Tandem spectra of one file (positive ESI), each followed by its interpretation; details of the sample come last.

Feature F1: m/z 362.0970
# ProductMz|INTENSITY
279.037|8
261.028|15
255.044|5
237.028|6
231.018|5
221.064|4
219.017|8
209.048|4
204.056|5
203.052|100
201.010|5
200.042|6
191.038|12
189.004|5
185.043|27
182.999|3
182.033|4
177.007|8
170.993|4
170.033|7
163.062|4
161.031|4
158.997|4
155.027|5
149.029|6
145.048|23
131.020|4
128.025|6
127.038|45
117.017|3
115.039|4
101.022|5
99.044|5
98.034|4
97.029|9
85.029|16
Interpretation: Fragments with one fitting formula: 101.022 C4H5O3+, 97.029 C5H5O2+, 85.029 C4H5O2+. No confident formula. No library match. tR 0.4 min.

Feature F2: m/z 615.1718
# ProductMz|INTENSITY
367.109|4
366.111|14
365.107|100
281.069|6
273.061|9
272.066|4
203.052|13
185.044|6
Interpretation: Best ion formula, uncertain: C21H36NaO19+. (p = 0.58). tR 0.5 min.
Peaks: 185.044 C8H9O5+; 203.052 C6H12NaO6+; 273.061 C11H13O8+; 365.107 C14H21O11+
Possible structures for C21H36O19 [M+Na]+ (probability): O=C(O)C1(OCC2OC(OC3C(CO)OC(O)C(O)C3O)C(O)C(O)C2O)CC(O)C(O)C(C(O)C(O)CO)O1: 0.25; alpha-KDN-(2->3)-Galp-(1->4)-Glcp, O=C(O)C1(OC2C(O)C(CO)OC(OC3C(CO)OC(O)C(O)C3O)C2O)CC(O)C(O)C(C(O)C(O)CO)O1: 0.07; none of these: 0.68

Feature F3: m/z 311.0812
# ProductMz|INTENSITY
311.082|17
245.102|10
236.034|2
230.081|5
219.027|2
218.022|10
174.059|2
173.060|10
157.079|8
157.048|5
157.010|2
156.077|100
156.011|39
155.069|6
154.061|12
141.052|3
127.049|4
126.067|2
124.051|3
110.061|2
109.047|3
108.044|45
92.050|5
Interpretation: [M+H]+ of C12H14N4O4S, probably Sulfadimethoxine, COc1cc(NS(=O)(=O)c2ccc(N)cc2)nc(OC)n1. Class: Benzene and substituted derivatives. (p = 0.79). tR 4.4 min.
Peaks: 92.050 C6H6N+; 108.044 C6H6NO+; 154.061 C6H8N3O2+; 155.069 C8H11O3+; 156.011 C6H6NO2S+; 156.077 C6H10N3O2+; 218.022 C6H8N3O4S+ (C6H7N lost); 245.102 C12H13N4O2+ (H2O2S lost); 311.082 C12H15N4O4S+ precursor
Possible structures for C12H14N4O4S [M+H]+ (probability): Sulfadimethoxine, COc1cc(NS(=O)(=O)c2ccc(N)cc2)nc(OC)n1: 0.79; sulphamoprine, COc1cc(OC)nc(NS(=O)(=O)c2ccc(N)cc2)n1: 0.09; Sulfadoxine, COc1ncnc(NS(=O)(=O)c2ccc(N)cc2)c1OC: 0.05; none of these: 0.07

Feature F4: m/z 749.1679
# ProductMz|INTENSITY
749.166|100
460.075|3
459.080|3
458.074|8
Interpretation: Best ion formula, uncertain: C37H37N2O9S3+. Class: Benzene and substituted derivatives. (p = 0.62). tR 4.4 min.
Peaks: 458.074 C19H24NO6S3+; 460.075 C15H26NO9S3+; 749.166 C37H37N2O9S3+ precursor

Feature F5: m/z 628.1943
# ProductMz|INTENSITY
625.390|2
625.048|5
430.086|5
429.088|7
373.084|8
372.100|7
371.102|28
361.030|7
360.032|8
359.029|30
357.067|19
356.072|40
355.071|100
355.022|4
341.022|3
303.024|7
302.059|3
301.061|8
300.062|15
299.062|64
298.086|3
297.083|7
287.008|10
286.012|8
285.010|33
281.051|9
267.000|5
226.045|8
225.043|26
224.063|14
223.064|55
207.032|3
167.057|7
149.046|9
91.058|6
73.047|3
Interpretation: Likely siloxane background ion. (p = 0.95). tR 9.5 min.

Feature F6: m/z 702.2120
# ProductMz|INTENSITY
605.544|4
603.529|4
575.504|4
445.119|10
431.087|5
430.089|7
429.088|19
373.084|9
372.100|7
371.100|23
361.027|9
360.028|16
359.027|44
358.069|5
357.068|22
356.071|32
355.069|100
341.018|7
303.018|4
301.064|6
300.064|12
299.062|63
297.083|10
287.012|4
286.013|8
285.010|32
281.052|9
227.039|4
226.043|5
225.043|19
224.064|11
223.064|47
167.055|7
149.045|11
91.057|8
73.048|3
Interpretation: Likely siloxane background ion. (p = 0.95). tR 10.0 min.

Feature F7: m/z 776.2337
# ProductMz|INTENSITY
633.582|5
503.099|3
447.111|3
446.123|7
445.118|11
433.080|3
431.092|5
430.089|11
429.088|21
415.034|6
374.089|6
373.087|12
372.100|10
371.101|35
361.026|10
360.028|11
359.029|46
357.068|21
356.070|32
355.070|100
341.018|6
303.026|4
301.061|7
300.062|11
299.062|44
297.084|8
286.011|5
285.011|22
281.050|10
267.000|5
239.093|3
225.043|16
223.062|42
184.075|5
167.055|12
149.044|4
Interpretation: Likely siloxane background ion. (p = 0.95). tR 10.5 min.

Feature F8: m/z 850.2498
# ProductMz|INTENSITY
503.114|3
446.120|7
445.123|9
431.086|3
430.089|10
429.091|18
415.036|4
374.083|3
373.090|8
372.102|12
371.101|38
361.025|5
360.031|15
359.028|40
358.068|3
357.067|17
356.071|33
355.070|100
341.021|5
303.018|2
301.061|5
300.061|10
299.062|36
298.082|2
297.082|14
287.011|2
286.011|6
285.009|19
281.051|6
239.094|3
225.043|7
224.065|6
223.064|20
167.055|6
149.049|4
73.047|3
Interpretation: Likely siloxane background ion. (p = 0.95). tR 10.9 min.

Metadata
Source given for the study: food metagenome
Acquired on: maXis
Study design: Untargeted LC-MS/MS metabolomics of commercial candy and confectionery products from the Global FoodOmics project. Each food item is extracted with ethanol and compared across product types; blanks and a standard mix are included.
Preparation in this study: Ethanol extraction of food; C18 reversed-phase UHPLC, Bruker maXis Impact QTOF, positive polarity LC-MS/MS.
Run details: material: Skittles; extract: ethanol; method: C18 RP-UHPLC, positive mode, maXis Impact
Title: GFOP - Food - Plate23 candy complex
Keywords: Global FoodOmics, GFOP, food, candy, complex foods, metabolome
